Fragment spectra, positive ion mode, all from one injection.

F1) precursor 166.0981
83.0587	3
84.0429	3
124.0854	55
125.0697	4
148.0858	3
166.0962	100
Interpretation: Ion formula probably C8H12N3O+. This scan alone may not settle the call. It comes off at 567 s.

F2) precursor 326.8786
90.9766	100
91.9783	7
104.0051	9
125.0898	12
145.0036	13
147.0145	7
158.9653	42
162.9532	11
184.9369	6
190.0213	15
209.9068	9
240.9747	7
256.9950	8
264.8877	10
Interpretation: Reads as inorganic or metal-containing ion. (p = 0.80). It comes off at 594 s.

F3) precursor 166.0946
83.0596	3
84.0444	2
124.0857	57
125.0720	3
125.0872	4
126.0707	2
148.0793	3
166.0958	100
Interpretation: C8H12N3O+; most likely C8H11N3O as [M+H]+. No structure assigned. (p = 0.88). It comes off at 566 s.
Ranked candidates for C8H11N3O [M+H]+: CC(=O)Nc1ccc(C)c(N)n1 (in silico), p=0.08 | CC(=O)Nc1cc(C)cc(N)n1 (in silico), p=0.04 | CC(=O)Nc1nc(N)ccc1C (in silico), p=0.03 | not listed, p=0.85
Annotated peaks: 83.0596 C4H7N2+ (C4H5NO lost) | 124.0857 C6H10N3+ (C2H2O lost) | 166.0958 precursor

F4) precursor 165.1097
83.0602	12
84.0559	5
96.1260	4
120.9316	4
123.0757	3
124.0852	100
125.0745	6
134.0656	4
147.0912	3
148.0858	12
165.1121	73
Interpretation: Low-mass fragments fit 83.0602 C4H7N2+. No formula scored well. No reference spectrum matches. It comes off at 589 s.

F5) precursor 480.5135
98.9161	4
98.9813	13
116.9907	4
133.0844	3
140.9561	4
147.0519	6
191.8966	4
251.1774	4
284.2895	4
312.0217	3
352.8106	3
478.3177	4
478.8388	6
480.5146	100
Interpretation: Ion formula probably C32H66NO+. This scan alone may not settle the call. It comes off at 573 s.

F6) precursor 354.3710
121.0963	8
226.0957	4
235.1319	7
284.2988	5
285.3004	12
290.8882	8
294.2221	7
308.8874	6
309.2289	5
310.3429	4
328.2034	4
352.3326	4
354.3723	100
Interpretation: Ion formula probably C23H48NO+. This scan alone may not settle the call. It comes off at 521 s.

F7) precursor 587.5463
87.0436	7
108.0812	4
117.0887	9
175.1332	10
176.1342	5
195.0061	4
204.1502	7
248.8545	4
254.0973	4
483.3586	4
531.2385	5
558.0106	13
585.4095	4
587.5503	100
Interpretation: Ion formula probably C36H72N2NaO2+. Another ion of the same compound would help confirm this. It comes off at 545 s.

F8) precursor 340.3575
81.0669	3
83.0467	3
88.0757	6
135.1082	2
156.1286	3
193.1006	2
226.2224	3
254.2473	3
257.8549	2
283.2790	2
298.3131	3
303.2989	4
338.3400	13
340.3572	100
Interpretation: Ion formula probably C22H46NO+. It comes off at 516 s.

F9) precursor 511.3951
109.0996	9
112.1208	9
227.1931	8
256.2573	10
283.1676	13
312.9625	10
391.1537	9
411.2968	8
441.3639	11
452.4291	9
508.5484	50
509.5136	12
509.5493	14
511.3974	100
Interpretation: Ion formula probably C28H56NaO6+. This scan alone may not settle the call. It comes off at 522 s.

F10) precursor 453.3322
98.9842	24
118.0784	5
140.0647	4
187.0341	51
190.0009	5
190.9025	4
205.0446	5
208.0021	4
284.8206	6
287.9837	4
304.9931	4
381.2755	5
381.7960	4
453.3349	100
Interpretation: Ion formula probably C28H46NaO3+. Another ion of the same compound would help confirm this. It comes off at 554 s.

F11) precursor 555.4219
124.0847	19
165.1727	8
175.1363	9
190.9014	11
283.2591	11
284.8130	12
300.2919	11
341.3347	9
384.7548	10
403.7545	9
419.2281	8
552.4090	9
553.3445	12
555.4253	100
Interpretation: Ion formula probably C30H60NaO7+. This scan alone may not settle the call. It comes off at 522 s.

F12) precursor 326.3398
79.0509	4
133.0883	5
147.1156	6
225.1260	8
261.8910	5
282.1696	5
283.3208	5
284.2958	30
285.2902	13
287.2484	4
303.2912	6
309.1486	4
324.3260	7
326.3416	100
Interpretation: Ion formula probably C21H44NO+. This scan alone may not settle the call. It comes off at 508 s.

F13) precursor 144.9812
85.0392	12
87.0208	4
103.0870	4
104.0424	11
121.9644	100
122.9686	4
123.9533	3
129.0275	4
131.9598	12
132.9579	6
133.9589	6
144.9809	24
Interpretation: Ion formula probably C2H7ClO3P+. This scan alone may not settle the call. Much of the strong signal is not assigned to this ion. It comes off at 585 s.

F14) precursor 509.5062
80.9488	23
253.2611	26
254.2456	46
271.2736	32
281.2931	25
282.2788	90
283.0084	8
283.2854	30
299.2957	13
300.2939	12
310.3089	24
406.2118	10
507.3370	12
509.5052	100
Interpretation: Ion formula probably C32H65N2O2+. This scan alone may not settle the call. (p = 0.76). It comes off at 584 s.
Ranked candidates for C32H64N2O2 [M+H]+: N-[2-(tetradecanoylamino)ethyl]hexadecanamide, CCCCCCCCCCCCCCCC(=O)NCCNC(=O)CCCCCCCCCCCCC, p=0.11 | N-[4-(tetradecanoylamino)butyl]tetradecanamide, CCCCCCCCCCCCCC(=O)NCCCCNC(=O)CCCCCCCCCCCCC, p=0.03 | not listed, p=0.86
Annotated peaks: 271.2736 C16H35N2O+ | 281.2931 C18H37N2+ | 282.2788 C18H36NO+ | 299.2957 C19H39O2+ | 310.3089 C20H40NO+ | 509.5052 precursor

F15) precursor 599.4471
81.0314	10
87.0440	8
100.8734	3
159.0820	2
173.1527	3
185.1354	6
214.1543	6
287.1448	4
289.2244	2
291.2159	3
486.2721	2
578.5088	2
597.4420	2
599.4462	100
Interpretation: Ion formula probably C32H64NaO8+. Another ion of the same compound would help confirm this. It comes off at 519 s.

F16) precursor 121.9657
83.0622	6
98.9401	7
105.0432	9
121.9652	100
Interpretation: Reads as inorganic or metal-containing ion. This scan alone may not settle the call. (p = 0.56). It comes off at 597 s.

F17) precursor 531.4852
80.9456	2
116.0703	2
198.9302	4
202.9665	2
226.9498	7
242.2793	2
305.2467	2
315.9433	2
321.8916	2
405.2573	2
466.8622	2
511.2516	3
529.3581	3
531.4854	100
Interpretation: Ion formula probably C32H64N2NaO2+. Another ion of the same compound would help confirm this. It comes off at 583 s.

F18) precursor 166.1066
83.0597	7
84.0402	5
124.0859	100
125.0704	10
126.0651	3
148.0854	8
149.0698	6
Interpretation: Low-mass fragments fit 124.0859 C6H10N3+, 83.0597 C4H7N2+. No formula scored well. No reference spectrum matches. It comes off at 603 s.

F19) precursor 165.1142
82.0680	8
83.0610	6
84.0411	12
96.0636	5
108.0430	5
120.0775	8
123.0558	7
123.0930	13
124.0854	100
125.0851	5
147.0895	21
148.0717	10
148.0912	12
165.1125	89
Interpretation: The ion is C8H13N4+. This scan alone may not settle the call. It comes off at 580 s.

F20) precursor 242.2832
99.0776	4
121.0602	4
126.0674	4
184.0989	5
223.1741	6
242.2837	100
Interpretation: Ion formula probably C16H36N+. It comes off at 511 s.

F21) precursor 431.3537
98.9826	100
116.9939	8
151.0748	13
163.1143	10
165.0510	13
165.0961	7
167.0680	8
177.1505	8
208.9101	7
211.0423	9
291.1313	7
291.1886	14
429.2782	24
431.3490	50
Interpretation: Ion formula probably C28H47O3+. This scan alone may not settle the call. Much of the strong signal is not assigned to this ion. It comes off at 554 s.

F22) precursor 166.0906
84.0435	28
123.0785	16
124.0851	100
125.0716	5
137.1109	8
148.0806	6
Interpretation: No formula scored well. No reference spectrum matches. It comes off at 507 s.

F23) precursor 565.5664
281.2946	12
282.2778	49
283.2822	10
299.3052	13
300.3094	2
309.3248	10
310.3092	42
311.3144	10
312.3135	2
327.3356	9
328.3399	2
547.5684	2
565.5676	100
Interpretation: [M+H]+ of C36H72N2O2; probably N-[2-(hexadecanoylamino)ethyl]octadecanamide, CCCCCCCCCCCCCCCCCC(=O)NCCNC(=O)CCCCCCCCCCCCCCC or a near isomer. Likely class: Fatty Acyls. (p = 0.73). It comes off at 547 s.
Ranked candidates for C36H72N2O2 [M+H]+: N-[2-(hexadecanoylamino)ethyl]octadecanamide, CCCCCCCCCCCCCCCCCC(=O)NCCNC(=O)CCCCCCCCCCCCCCC, p=0.73 | not listed, p=0.27
Annotated peaks: 281.2946 C18H37N2+ | 282.2778 C18H36NO+ | 299.3052 C18H39N2O+ | 309.3248 C20H41N2+ | 310.3092 C20H40NO+ | 327.3356 C20H43N2O+ | 565.5676 precursor

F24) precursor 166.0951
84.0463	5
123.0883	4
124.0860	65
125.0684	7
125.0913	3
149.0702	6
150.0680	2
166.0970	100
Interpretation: Ranked ion formulas (unconfirmed): C6H13N3NaO+ (score 0.55, explains 64%). If right, neutral C6H13N3O, [M+Na]+. Assuming C6H13N3NaO+: assigned ions: 125.0684 C4H10N2NaO+, 124.0860 C6H10N3+, 123.0883 C5H12N2Na+. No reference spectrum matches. It comes off at 538 s.

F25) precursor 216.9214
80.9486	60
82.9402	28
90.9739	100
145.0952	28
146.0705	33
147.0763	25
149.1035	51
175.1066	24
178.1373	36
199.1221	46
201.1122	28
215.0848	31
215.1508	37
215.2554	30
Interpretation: Reads as salt cluster ion (C2O2ClF3Na3+). This scan alone may not settle the call. (p = 0.93). It comes off at 603 s.

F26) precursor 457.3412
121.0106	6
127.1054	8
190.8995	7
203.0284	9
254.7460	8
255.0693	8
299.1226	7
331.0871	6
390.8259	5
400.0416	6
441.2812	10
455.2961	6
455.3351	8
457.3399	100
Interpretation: Ion formula probably C28H45N2O3+. This scan alone may not settle the call. It comes off at 534 s.

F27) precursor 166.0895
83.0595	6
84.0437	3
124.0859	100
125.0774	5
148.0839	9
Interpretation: No formula scored well. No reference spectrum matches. It comes off at 567 s.

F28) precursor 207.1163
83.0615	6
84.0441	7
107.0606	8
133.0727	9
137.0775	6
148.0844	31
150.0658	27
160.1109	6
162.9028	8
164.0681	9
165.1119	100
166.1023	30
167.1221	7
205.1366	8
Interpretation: No formula scored well. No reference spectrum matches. It comes off at 557 s.

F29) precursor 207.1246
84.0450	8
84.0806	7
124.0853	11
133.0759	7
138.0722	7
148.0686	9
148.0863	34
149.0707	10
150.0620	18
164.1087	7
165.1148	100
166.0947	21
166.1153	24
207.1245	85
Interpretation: The ion is C10H15N4O+. This scan alone may not settle the call. It comes off at 552 s.

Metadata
Organism or sample type: Homo sapiens
Instrument: maXis impact HD
Sample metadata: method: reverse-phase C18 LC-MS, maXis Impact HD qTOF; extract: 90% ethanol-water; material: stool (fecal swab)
Title: American Gut Phase 1 - Metabolomics
